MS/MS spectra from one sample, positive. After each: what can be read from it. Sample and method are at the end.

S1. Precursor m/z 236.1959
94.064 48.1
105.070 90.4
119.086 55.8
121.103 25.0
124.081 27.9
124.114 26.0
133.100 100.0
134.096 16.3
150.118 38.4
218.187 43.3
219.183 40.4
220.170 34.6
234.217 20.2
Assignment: No confident match or formula. Observed at 490 s.

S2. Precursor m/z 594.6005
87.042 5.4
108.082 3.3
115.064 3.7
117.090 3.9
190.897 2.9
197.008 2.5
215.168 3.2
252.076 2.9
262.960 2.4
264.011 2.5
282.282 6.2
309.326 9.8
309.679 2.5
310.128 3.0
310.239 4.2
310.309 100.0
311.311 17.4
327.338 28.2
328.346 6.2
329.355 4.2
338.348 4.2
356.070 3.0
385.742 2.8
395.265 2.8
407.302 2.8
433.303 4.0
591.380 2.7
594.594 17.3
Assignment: Best ion formula, uncertain: C38H77N2O2+. The selected precursor is its M+1 isotope peak. Estimated probability 0.66. Observed at 516 s.

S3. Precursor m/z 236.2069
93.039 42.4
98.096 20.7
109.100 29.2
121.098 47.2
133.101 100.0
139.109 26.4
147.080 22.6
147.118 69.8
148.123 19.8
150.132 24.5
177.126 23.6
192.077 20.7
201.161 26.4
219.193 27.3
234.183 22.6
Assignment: No confident match or formula. Observed at 519 s.

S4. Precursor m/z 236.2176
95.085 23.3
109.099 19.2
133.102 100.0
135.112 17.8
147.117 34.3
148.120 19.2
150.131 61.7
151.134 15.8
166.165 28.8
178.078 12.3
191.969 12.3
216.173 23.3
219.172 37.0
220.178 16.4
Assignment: No annotation. Observed at 525 s.

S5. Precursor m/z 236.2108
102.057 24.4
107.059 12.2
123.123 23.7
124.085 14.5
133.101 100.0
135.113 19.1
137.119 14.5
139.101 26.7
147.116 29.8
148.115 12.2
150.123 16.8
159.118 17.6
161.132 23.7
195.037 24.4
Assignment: Low-mass fragments fit 161.132 C12H17+, 147.116 C11H15+, 133.101 C10H13+. Observed at 530 s.

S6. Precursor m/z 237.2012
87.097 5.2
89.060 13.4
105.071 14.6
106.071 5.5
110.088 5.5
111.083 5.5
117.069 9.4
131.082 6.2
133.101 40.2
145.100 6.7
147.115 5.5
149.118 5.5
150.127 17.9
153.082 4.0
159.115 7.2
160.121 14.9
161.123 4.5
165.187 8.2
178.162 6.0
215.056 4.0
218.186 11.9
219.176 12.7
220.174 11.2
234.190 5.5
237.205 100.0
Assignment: Losses from the precursor: NH3 to 220.174. Observed at 559 s.

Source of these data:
Source given for the study: Homo sapiens
Acquired on: maXis
Study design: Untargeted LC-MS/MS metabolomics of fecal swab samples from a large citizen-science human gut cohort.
Data set: AmericanGut3K dataset
Accession: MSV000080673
